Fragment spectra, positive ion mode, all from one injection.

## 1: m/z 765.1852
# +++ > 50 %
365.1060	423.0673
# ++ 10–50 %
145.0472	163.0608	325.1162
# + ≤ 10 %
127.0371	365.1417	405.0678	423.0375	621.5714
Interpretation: Ion formula probably C32H38NaO20+. (p = 0.58). RT 44 s.
Peak formulas, by exact mass: 325.1162 C12H21O10+; 163.0608 C6H11O5+; 145.0472 C4H10NaO4+

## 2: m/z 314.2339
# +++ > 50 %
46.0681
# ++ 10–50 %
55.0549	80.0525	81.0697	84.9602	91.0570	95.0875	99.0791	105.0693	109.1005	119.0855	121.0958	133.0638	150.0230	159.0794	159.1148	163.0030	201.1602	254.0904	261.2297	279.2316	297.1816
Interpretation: Fragments with one fitting formula: 55.0549 C4H7+. Formula: undetermined. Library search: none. RT 286 s.

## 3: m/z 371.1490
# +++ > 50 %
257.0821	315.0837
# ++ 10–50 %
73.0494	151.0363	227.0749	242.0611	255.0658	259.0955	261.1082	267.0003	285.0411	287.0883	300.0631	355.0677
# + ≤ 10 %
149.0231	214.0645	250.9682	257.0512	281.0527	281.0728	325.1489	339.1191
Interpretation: C21H23O6+; most likely C21H22O6 as [M+H]+. No structure assigned. (p = 0.71). RT 350 s.
Peak formulas, by exact mass: 315.0837 C17H15O6+ (C4H8 lost); 285.0411 C15H9O6+ (C6H14 lost); 259.0955 C15H15O4+; 257.0821 C15H13O4+; 255.0658 C15H11O4+; 149.0231 C8H5O3+

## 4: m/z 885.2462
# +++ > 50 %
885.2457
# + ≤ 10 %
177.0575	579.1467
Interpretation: [M+Na]+ of C40H46O21; a weak lead is COc1cc(C=CC(=O)OCC2OC(COC(C)=O)(OC3OC(COC(C)=O)C(OC(C)=O)C(O)C3OC(C)=O)C(OC(=O)C=Cc3ccc(O)c(OC)c3)C2O)ccc1O or something close to it. Likely class: Carboxylic acids and derivatives. This ion alone may not settle the call. (p = 0.51). RT 260 s.

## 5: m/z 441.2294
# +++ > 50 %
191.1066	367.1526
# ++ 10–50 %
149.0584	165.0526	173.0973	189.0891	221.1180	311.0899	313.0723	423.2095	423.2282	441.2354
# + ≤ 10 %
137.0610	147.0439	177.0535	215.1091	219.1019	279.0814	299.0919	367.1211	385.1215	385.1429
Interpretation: Ion formula probably C26H33O6+. (p = 0.51). RT 358 s.
Peak formulas, by exact mass: 367.1526 C22H23O5+ (C4H10O lost); 313.0723 C17H13O6+; 311.0899 C18H15O5+; 299.0919 C17H15O5+; 221.1180 C13H17O3+; 219.1019 C13H15O3+; 191.1066 C12H15O2+; 177.0535 C10H9O3+; 173.0973 C12H13O+; 149.0584 C9H9O2+; 147.0439 C9H7O2+; 137.0610 C8H9O2+

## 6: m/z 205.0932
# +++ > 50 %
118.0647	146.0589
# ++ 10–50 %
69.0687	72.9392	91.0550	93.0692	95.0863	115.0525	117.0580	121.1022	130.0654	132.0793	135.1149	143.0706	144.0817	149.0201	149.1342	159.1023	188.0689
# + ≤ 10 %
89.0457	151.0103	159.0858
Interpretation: Fragments with one fitting formula: 144.0817 C10H10N+, 130.0654 C9H8N+, 69.0687 C5H9+. Formula: undetermined. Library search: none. RT 129 s.

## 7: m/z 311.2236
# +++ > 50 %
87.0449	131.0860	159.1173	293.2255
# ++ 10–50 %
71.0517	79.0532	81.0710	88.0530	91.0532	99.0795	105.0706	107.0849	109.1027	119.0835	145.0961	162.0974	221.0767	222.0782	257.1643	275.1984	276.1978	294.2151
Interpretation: Fragments with one fitting formula: 109.1027 C8H13+, 105.0706 C8H9+, 87.0449 C4H7O2+, 81.0710 C6H9+. Formula: undetermined. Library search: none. RT 267 s.

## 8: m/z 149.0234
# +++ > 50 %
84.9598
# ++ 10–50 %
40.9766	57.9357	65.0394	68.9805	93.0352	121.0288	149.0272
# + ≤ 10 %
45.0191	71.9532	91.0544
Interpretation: Ion formula C8H5O3+; adduct and structure open. A better scan would help confirm this. Some main peaks are unassigned, so the spectrum may be mixed. RT 52 s.

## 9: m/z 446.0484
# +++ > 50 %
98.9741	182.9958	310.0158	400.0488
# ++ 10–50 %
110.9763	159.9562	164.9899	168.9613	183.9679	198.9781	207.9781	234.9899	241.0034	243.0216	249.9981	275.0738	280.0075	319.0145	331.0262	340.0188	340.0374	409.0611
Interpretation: Formula: undetermined. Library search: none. RT 38 s.

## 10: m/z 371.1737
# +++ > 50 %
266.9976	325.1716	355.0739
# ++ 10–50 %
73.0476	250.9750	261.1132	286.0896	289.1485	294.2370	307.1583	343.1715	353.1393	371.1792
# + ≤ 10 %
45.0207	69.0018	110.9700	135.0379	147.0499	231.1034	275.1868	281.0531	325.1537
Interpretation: Ion formula C22H24N2NaO2+; adduct and structure open. This ion alone may not settle the call. Some main peaks are unassigned, so the spectrum may be mixed. RT 315 s.

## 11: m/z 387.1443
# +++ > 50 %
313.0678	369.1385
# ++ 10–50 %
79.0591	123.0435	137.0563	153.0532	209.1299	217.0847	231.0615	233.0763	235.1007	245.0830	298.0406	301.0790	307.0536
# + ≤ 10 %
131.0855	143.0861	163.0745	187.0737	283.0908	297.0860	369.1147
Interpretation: Ion formula probably C21H23O7+. RT 275 s.

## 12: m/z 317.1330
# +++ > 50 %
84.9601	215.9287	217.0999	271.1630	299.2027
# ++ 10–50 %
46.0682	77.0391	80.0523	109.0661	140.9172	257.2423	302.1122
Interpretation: Fragments with one fitting formula: 109.0661 C7H9O+, 77.0391 C6H5+. Formula: undetermined. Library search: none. RT 253 s.

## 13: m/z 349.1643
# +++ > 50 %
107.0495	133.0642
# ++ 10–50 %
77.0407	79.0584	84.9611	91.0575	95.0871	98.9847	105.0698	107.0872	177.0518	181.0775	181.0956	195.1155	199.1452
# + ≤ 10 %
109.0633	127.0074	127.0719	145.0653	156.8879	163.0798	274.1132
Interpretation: C19H25O6+; most likely C19H24O6 as [M+H]+. No structure assigned. (p = 0.86). RT 241 s.
Ranked candidates for C19H24O6 [M+H]+: Bisphenol F Bis(2,3-dihydroxypropyl) Ether, OCC(O)COc1ccc(Cc2ccc(OCC(O)CO)cc2)cc1, p=0.36; none of these, p=0.64
Peak formulas, by exact mass: 195.1155 C15H15+; 145.0653 C10H9O+; 133.0642 C9H9O+; 109.0633 C7H9O+; 107.0872 C8H11+; 107.0495 C7H7O+; 105.0698 C8H9+; 95.0871 C7H11+

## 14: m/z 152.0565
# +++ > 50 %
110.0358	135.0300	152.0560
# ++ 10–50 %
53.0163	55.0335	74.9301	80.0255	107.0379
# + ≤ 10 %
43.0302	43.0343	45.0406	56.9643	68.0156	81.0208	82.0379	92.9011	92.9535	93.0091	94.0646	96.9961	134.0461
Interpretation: Precursor loses NH3 to 135.0300. Formula: undetermined. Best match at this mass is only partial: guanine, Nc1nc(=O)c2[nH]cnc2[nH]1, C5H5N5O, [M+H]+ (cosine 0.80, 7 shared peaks). RT 59 s.

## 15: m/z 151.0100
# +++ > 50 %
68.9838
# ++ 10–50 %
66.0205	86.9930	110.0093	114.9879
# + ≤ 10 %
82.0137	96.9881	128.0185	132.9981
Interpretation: Precursor loses 2 H2O to 114.9879, CH2O2 + H2O to 86.9930. Formula: undetermined. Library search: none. RT 34 s.

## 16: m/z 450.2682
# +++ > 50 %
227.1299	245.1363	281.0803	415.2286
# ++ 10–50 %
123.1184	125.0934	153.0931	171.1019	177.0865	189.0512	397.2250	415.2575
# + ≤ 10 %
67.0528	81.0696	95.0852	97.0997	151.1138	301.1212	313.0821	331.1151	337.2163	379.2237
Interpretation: Ion formula probably C21H40NO9+. RT 294 s.

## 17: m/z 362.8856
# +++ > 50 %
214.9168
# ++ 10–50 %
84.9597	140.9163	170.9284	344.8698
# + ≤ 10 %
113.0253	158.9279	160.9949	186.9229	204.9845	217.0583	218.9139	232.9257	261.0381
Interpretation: Reads as inorganic or metal-containing ion. (p = 0.80). RT 36 s.

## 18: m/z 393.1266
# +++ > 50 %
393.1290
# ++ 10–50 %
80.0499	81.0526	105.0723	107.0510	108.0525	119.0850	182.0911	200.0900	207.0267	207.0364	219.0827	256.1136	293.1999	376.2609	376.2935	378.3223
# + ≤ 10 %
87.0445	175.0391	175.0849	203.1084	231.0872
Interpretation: Fragments with one fitting formula: 87.0445 C4H7O2+, 80.0499 C5H6N+. Formula: undetermined. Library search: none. RT 350 s.

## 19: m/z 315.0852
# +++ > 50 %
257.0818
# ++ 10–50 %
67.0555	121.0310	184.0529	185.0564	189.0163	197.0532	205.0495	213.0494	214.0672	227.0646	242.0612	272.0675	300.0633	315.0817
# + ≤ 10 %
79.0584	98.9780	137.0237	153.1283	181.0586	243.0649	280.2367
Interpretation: Ion formula probably C17H15O6+. RT 350 s.

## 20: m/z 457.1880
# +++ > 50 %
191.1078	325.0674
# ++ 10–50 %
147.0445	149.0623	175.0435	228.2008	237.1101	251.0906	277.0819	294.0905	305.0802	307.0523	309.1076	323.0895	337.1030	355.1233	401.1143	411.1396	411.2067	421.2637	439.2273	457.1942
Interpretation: Ion formula probably C25H29O8+. A better scan would help confirm this. RT 308 s.

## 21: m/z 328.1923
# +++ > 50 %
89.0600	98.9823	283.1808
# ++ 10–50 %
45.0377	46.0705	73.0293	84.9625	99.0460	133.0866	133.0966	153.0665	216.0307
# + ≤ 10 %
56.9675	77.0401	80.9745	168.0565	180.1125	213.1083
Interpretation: Ion formula probably C20H26NO3+. The call may need more than this one scan. Some main peaks are unassigned, so the spectrum may be mixed. RT 176 s.

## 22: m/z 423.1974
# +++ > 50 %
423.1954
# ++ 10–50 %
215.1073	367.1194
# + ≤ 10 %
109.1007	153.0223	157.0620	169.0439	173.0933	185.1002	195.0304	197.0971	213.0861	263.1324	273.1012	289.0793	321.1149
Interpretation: Ion formula C20H32NaO8+; adduct and structure open. This ion alone may not settle the call. RT 321 s.

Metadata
Source given for the study: unidentified soil organisms
Acquired on: TripleTOF 5600
This injection: material: soil; method: positive mode, TripleTOF 5600
Project: Nitrogen deposition soil samples
Keywords: untargeted soil metabolomics
Accession: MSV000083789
